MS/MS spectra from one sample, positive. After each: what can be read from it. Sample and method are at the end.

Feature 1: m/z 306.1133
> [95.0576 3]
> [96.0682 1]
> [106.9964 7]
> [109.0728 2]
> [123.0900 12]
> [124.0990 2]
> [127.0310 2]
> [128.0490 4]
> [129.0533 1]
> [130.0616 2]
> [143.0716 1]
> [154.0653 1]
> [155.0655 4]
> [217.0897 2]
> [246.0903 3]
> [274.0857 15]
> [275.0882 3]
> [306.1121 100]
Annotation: Mass differences fit CH4O to 274.0857, C2H4O2 to 246.0903. RT = 11.1 min

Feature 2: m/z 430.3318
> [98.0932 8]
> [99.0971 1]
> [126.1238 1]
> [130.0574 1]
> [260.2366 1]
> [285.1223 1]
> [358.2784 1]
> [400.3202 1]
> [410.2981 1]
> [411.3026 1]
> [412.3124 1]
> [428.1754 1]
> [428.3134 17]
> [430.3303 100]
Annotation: Ion formula probably C27H44NO3+. This ion alone may not settle the call. RT = 11.1 min

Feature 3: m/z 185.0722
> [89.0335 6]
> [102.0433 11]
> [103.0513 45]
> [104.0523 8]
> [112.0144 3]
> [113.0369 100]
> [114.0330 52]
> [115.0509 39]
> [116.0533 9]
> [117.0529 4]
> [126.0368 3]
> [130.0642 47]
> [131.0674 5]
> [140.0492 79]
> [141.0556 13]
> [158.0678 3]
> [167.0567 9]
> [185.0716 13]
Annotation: Candidate ion formulas, none certain: C11H9N2O+ (score 0.58, explains 51%). Top candidate: [M+H]+ of C11H8N2O. Under C11H9N2O+: peaks explained: 140.0492 C10H6N+, 130.0642 C9H8N+, 113.0369 C9H5+. Mass differences fit CH3NO to 140.0492. RT = 11.1 min

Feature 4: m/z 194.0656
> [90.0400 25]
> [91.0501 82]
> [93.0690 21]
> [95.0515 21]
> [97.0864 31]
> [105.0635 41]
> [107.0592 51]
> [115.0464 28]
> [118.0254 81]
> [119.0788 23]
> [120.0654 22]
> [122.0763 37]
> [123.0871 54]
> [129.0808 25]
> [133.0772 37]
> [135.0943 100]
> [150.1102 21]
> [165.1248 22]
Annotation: Mass differences fit C2H2O3 to 120.0654. Fragments with one fitting formula: 105.0635 C3H9N2O2+. RT = 11.4 min

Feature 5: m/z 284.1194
> [117.0565 1]
> [127.0535 1] C10H7+
> [128.0534 1]
> [130.0619 3]
> [131.0609 1] C8H7N2+
> [154.0654 9] C11H8N+
> [155.0659 3]
> [255.0934 5] C18H11N2+ (loss of CH3N)
> [256.0995 4]
> [257.1021 2]
> [265.0799 1]
> [266.0815 4]
> [267.0879 5] C19H11N2+ (loss of NH3)
> [268.0984 7]
> [269.0961 3]
> [281.0938 2]
> [282.1031 13]
> [284.1188 100] C19H14N3+ (precursor)
Annotation: Likely formula C19H13N3 ([M+H]+, ion C19H14N3+). (p = 0.88). RT = 11.7 min

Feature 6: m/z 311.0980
> [95.0618 3]
> [103.0500 3]
> [113.0142 2]
> [123.0792 20] C8H11O+
> [124.0189 7]
> [125.0714 2]
> [129.0683 3]
> [130.0640 3]
> [266.0854 2]
> [270.0808 2]
> [277.1082 6] C16H13N4O+ (loss of H2S)
> [278.1129 9]
> [279.1129 4]
> [283.0981 100] C15H15N4S+ (loss of CO)
> [284.1009 22]
> [285.0929 4]
> [309.1586 14]
> [311.0965 40] C16H15N4OS+ (precursor)
Annotation: Likely formula C16H14N4OS ([M+H]+, ion C16H15N4OS+). (p = 0.82). RT = 11.8 min

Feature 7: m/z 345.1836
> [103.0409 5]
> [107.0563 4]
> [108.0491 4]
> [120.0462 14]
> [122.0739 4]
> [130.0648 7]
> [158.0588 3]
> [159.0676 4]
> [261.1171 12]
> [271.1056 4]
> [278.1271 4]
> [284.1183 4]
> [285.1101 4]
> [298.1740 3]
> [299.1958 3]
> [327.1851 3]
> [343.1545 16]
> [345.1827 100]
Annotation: Ion formula probably C19H25N2O4+. A better scan would help confirm this. RT = 11.9 min

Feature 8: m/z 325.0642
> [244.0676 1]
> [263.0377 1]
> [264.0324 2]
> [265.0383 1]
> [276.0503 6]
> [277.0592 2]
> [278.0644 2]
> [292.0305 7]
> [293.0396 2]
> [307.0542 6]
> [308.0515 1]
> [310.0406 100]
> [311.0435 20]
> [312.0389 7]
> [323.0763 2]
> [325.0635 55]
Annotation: Candidate ion formulas, none certain: C17H13N2O3S+ (score 0.51, explains 83%). Top candidate: [M+H]+ of C17H12N2O3S. RT = 12.1 min

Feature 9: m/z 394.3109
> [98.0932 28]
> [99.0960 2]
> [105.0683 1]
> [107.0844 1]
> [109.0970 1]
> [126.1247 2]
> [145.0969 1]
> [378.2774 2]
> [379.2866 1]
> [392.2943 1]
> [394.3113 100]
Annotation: Ion formula C27H40NO+; adduct and structure open. RT = 12.5 min

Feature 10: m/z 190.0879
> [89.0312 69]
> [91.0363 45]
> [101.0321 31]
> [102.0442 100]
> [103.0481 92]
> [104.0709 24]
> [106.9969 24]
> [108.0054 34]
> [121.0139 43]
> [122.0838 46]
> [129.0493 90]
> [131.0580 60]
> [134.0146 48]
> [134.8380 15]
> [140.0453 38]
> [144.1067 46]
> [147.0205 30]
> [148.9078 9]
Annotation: Fragments with one fitting formula: 104.0709 C4H10NO2+. RT = 12.7 min

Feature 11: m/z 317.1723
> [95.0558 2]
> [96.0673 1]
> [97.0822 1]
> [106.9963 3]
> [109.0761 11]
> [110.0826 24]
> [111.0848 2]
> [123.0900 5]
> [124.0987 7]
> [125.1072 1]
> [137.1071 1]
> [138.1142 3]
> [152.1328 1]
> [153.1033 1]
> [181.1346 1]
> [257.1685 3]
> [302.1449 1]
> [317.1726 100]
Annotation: Candidate ion formulas, none certain: C15H21N6O2+ (score 0.10, explains 79%). Fragments with one fitting formula: 109.0761 C6H9N2+. RT = 12.9 min

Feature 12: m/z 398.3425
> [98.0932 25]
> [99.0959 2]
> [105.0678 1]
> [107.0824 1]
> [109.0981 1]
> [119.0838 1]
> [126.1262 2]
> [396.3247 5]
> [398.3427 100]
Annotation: Ion formula C27H44NO+; adduct and structure open. RT = 13.8 min

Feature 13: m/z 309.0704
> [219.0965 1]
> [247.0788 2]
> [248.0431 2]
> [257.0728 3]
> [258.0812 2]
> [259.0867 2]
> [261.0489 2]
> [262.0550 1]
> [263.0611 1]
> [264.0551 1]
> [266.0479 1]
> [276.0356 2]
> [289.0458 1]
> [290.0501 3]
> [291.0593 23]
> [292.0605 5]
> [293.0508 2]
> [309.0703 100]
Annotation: Candidate ion formulas, none certain: C11H14N2NaO7+ (score 0.55, explains 77%); C14H14FN2O3S+ (score 0.16, explains 86%). Top candidate: [M+Na]+ of C11H14N2O7. Under C11H14N2NaO7+: fragments: 291.0593 C11H12N2NaO6+, 263.0611 C10H12N2NaO5+, 261.0489 C10H10N2NaO5+. Mass differences fit H2O to 291.0593. RT = 14.1 min

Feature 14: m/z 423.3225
> [100.0722 5]
> [105.0701 3]
> [119.0832 7] C9H11+
> [143.0867 4] C11H11+
> [145.1021 4]
> [157.1011 5] C12H13+
> [317.2249 7]
> [335.2370 64]
> [336.2401 14]
> [352.2627 47] C24H34NO+ (loss of H9NO3)
> [353.2562 21] C23H33N2O+ (loss of CH10O3)
> [354.2544 4]
> [370.2741 100] C24H36NO2+ (loss of 2 H2O + NH3)
> [371.2755 24]
> [388.2834 26] C24H38NO3+ (loss of H2O + NH3)
> [389.2874 5]
> [406.2933 32] C24H40NO4+ (loss of NH3)
> [407.2980 6]
Annotation: Ion formula probably C24H43N2O4+. Class: Steroids and steroid derivatives. (p = 0.84). RT = 14.3 min

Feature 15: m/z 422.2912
> [51.9934 5]
> [91.0488 4]
> [107.0777 6]
> [130.0587 6]
> [269.1505 5]
> [333.2223 11] C24H29O+ (loss of H11NO4)
> [335.2334 5]
> [351.2294 100] C24H31O2+ (loss of H9NO3)
> [352.2354 21]
> [353.2427 16]
> [367.2210 9]
> [369.2386 47] C24H33O3+ (loss of 2 H2O + NH3)
> [370.2528 16] C20H36NO5+ (loss of C4H4)
> [371.2710 6]
> [385.2527 4]
> [386.2384 7]
> [387.2528 22] C24H35O4+ (loss of H2O + NH3)
> [388.2610 6]
Annotation: Likely formula C24H36O5 ([M+NH4]+, ion C24H40NO5+). Class: Steroids and steroid derivatives. (p = 0.83). RT = 14.6 min

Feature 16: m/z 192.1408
> [91.0503 30]
> [96.0145 4]
> [100.0718 6]
> [105.0766 2]
> [106.9994 11]
> [109.0644 2]
> [114.0594 3]
> [115.0527 1]
> [118.0745 5]
> [119.0481 100] C8H7O+ (loss of C4H11N)
> [120.0524 8]
> [146.0560 8]
Annotation: Ion formula probably C12H18NO+. A better scan would help confirm this. (p = 0.82). RT = 15.6 min

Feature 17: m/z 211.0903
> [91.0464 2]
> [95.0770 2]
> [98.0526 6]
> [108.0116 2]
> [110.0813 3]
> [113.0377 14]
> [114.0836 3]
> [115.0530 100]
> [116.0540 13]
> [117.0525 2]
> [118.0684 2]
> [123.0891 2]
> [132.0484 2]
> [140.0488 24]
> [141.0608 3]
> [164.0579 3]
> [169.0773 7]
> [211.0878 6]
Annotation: Candidate ion formulas, none certain: C10H15N2OS+ (score 0.28, explains 59%). RT = 15.9 min

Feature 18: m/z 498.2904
> [91.0515 7]
> [105.0634 7]
> [121.0961 7]
> [126.0180 9] C5H4NO3+
> [309.2141 9]
> [319.2477 11]
> [337.2562 24]
> [338.2537 15] C16H36NO6+
> [339.1443 7]
> [355.2634 33]
> [356.2632 10] C20H38NO2S+
> [462.2743 54]
> [463.2551 10]
> [480.2726 100] C26H42NO5S+ (loss of H2O)
> [481.2712 26]
> [482.2763 15]
> [483.3398 15]
> [496.2440 7]
Annotation: Likely formula C26H43NO6S ([M+H]+, ion C26H44NO6S+). Class: Steroids and steroid derivatives. (p = 0.80). RT = 16.0 min

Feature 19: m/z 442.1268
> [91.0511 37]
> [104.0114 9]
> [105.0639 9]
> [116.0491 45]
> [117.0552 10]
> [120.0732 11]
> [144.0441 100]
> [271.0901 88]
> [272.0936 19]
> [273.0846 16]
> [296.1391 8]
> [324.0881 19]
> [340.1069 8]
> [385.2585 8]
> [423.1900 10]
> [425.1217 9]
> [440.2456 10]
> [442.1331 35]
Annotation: Candidate ion formulas, none certain: C18H24N3O8S+ (score 0.09, explains 82%). Fragments with one fitting formula: 105.0639 C3H9N2O2+. RT = 17.2 min

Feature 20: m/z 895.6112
> [319.2487 7]
> [337.2545 21]
> [338.2538 20] C16H36NO6+
> [339.2632 12]
> [355.2610 17]
> [356.2617 12]
> [412.2820 20] C26H38NO3+
> [413.2859 18]
> [414.3018 45]
> [415.3026 15]
> [430.2972 44]
> [431.2958 37]
> [432.3010 28]
> [433.3121 8]
> [448.3065 100] C26H42NO5+
> [449.3095 83]
> [450.3151 97]
> [451.3245 12]
Annotation: Ion formula probably C52H83N2O10+. Class: Steroids and steroid derivatives. (p = 0.64). RT = 17.4 min

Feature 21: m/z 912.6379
> [337.2477 7]
> [338.2549 8]
> [355.2585 9]
> [412.2876 11] C19H42NO8+
> [413.2909 14]
> [414.2965 9]
> [430.2962 43]
> [431.2967 40]
> [432.3023 18]
> [448.3060 53] C26H42NO5+
> [449.3079 44]
> [450.3110 32]
> [465.3287 23]
> [466.3380 28]
> [467.3396 14]
> [468.3549 6]
> [470.2891 100]
> [897.6172 9]
Annotation: Ion formula probably C52H86N3O10+. Class: Steroids and steroid derivatives. This ion alone may not settle the call. (p = 0.89). RT = 17.4 min

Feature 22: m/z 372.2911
> [91.0522 5] C7H7+
> [95.0821 6]
> [105.0671 20]
> [107.0829 8]
> [109.0992 4] C8H13+
> [114.0844 5]
> [117.0649 4]
> [119.0876 4]
> [285.2263 4]
> [295.2353 3]
> [302.2415 12]
> [319.2396 14] C24H31+ (loss of 2 H2O + NH3)
> [337.2538 83] C24H33O+ (loss of H2O + NH3)
> [338.2603 22]
> [354.1281 4]
> [354.2780 100] C24H36NO+ (loss of H2O)
> [355.2718 65]
> [356.2689 14]
Annotation: Ion formula probably C24H38NO2+. A better scan would help confirm this. (p = 0.74). RT = 17.5 min

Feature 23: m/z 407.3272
> [91.0508 4] C2H7N2O2+
> [100.0714 5]
> [105.0706 8] C8H9+
> [107.0824 11] C3H11N2O2+
> [133.0964 4]
> [135.1132 3]
> [266.1266 17]
> [279.2183 3]
> [294.1183 5]
> [319.2388 9] C19H31N2O2+ (loss of C5H12O)
> [337.2526 29]
> [338.2473 3]
> [353.2445 4]
> [354.2772 60] C24H36NO+ (loss of 2 H2O + NH3)
> [355.2705 28] C23H35N2O+ (loss of CH8O2)
> [356.2693 4]
> [372.2894 100] C24H38NO2+ (loss of H2O + NH3)
> [373.2919 26]
Annotation: Likely formula C24H39NO3 ([M+NH4]+, ion C24H43N2O3+). Class: Steroids and steroid derivatives. (p = 0.73). RT = 17.6 min

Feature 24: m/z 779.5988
> [285.2261 2]
> [319.2440 5]
> [320.2507 2]
> [337.2536 29]
> [338.2555 11]
> [339.2551 1]
> [354.2797 14] C24H36NO+
> [355.2679 25]
> [356.2721 7]
> [372.2892 52] C24H38NO2+
> [373.2919 15]
> [374.2970 3]
> [390.3001 100] C24H40NO3+
> [391.3039 37]
> [392.3073 6]
> [394.2929 2]
> [412.2764 2]
> [779.5930 22] C48H79N2O6+ (precursor)
Annotation: Ion formula probably C48H79N2O6+. This ion alone may not settle the call. (p = 0.52). RT = 17.7 min

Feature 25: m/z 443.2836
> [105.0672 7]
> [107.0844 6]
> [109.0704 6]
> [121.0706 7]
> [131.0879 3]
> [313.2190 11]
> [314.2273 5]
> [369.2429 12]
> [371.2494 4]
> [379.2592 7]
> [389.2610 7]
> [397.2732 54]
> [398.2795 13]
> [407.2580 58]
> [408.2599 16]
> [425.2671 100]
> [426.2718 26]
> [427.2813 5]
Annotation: Mass differences fit H2O to 425.2671, 2 H2O to 407.2580, CH2O2 to 397.2732. RT = 17.9 min

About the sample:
Organism: Bacteria (unidentified marine isolate)
Mass spectrometer: micrOTOF-Q II
Medium: A1 liquid medium
Material: bacterial culture extract
Insecticidal activity class: C
Method: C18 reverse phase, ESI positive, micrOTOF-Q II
Extract: ethyl acetate
Data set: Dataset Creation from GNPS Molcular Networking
